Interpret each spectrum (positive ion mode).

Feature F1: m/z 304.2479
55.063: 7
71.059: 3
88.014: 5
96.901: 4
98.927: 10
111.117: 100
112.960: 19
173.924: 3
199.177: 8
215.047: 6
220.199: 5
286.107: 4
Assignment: Ion formula probably C16H34NO4+. Eluted at 53.7 min.
Fragment ions: 111.117 C8H15+
Chance of each structure for C16H30O4 [M+NH4]+: 2,2,4-Trimethyl-1,3-pentadienol diisobutyrate, CC(C)C(=O)OCC(C)(C)C(OC(=O)C(C)C)C(C)C (0.30); not listed (0.70)

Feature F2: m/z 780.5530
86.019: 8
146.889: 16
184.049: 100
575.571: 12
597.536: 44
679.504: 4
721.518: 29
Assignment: Ion formula probably C44H79NO8P+. Likely class: Glycerophospholipids. Eluted at 53.6 min.
Fragment ions: 597.536 C37H74O3P+

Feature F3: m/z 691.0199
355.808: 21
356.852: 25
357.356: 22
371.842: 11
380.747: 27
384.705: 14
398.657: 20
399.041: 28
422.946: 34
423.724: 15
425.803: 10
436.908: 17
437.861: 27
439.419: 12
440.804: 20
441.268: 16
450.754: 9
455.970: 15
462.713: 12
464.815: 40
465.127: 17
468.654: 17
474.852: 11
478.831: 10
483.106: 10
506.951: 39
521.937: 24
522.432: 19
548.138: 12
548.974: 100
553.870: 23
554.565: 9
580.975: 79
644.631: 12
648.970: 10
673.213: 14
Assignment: Reads as inorganic or metal-containing ion. Eluted at 53.7 min.

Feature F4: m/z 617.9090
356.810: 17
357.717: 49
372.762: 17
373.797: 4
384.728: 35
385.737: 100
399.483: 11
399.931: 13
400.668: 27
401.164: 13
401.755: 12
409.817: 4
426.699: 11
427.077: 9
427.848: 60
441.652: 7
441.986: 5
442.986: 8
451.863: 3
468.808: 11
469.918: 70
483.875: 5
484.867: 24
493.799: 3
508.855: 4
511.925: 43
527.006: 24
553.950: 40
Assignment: Reads as inorganic or metal-containing ion. Eluted at 53.7 min.

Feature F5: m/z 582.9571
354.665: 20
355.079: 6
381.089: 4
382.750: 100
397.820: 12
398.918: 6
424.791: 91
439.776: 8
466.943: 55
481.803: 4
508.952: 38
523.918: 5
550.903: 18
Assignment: Reads as inorganic or metal-containing ion. Eluted at 53.6 min.

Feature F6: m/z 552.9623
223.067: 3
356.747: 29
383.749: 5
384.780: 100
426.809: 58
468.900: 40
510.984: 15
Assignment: Reads as inorganic or metal-containing ion. Eluted at 53.7 min.

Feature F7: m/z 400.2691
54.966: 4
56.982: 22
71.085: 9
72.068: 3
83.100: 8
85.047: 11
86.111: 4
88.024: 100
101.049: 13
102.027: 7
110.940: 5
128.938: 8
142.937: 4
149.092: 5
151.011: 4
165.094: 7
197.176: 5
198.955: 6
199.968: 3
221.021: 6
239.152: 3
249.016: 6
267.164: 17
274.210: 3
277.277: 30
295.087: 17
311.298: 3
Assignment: Ion formula probably C21H38NO6+. Some main peaks are unassigned, so the spectrum may be mixed. Eluted at 53.7 min.

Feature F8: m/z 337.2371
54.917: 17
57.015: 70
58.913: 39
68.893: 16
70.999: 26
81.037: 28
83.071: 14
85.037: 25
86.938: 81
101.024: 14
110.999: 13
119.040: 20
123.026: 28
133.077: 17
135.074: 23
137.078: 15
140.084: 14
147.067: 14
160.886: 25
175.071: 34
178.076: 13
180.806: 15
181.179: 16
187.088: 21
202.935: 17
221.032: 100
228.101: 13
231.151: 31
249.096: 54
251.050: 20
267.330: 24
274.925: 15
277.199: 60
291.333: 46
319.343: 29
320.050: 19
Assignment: Ion formula probably C20H33O4+. Some main peaks are unassigned, so the spectrum may be mixed. Eluted at 53.7 min.

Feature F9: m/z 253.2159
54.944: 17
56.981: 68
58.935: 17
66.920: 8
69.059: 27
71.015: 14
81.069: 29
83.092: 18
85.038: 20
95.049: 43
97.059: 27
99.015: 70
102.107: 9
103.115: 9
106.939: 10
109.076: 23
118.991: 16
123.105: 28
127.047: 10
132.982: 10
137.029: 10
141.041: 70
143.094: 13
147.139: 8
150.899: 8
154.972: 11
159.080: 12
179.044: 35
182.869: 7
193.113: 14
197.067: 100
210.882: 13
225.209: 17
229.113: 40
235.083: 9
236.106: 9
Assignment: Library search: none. No formula scored well. Eluted at 53.7 min.

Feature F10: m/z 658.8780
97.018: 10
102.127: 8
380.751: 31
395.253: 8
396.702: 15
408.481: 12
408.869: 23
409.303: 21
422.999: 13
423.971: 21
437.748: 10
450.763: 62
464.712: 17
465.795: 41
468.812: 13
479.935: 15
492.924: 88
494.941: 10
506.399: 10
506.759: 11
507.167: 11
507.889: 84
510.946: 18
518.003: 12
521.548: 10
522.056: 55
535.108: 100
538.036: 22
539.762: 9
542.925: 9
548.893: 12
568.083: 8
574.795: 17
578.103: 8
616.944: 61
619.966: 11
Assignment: Reads as inorganic or metal-containing ion. Eluted at 53.7 min.

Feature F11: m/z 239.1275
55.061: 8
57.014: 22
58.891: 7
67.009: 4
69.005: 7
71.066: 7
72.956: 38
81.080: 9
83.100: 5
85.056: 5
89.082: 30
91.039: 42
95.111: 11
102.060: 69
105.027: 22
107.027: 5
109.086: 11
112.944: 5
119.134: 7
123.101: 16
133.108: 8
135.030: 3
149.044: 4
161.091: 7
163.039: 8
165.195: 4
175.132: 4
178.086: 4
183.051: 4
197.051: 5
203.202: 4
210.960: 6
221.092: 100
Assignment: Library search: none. No formula scored well. Eluted at 53.7 min.

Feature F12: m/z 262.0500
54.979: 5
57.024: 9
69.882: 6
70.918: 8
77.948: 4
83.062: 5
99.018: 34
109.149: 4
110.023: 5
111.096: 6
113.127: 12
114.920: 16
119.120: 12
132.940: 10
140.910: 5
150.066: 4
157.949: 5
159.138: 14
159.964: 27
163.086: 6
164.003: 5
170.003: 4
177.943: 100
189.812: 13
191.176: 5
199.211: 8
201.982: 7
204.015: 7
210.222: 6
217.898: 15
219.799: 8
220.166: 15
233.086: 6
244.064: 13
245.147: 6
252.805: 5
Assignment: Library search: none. No formula scored well. Eluted at 53.7 min.

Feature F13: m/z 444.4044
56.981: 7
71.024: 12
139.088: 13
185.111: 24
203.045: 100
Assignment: Composition C26H54NO4+; not identified further. A better scan would help confirm this. Some main peaks are unassigned, so the spectrum may be mixed. Eluted at 53.7 min.

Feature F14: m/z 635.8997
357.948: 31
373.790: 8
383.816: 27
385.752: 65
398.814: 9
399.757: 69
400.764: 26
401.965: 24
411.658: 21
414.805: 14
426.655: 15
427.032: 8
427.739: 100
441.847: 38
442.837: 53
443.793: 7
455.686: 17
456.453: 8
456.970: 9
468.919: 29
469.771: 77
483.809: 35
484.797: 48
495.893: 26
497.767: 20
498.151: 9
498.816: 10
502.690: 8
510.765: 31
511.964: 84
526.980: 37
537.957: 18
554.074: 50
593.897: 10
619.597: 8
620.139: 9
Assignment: Reads as inorganic or metal-containing ion. Eluted at 53.7 min.

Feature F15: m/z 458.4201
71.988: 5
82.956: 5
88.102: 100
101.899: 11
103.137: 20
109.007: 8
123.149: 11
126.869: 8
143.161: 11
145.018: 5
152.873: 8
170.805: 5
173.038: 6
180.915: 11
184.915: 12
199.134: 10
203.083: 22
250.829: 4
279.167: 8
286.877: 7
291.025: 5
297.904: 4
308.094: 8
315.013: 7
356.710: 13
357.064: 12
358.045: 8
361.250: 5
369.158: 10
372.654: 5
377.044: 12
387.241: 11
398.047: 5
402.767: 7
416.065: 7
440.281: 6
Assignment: Ion formula probably C27H56NO4+. A better scan would help confirm this. Some main peaks are unassigned, so the spectrum may be mixed. Eluted at 53.7 min.

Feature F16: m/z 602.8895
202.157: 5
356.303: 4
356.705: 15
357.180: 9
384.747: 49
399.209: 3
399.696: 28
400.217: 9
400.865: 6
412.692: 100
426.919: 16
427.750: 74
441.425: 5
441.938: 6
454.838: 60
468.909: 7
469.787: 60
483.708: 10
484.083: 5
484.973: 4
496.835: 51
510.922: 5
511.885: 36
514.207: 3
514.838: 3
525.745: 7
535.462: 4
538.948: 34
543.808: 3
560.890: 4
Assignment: Reads as inorganic or metal-containing ion. Eluted at 53.7 min.

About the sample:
Organism: Homo sapiens
Mass spectrometer: Orbitrap Eclipse
This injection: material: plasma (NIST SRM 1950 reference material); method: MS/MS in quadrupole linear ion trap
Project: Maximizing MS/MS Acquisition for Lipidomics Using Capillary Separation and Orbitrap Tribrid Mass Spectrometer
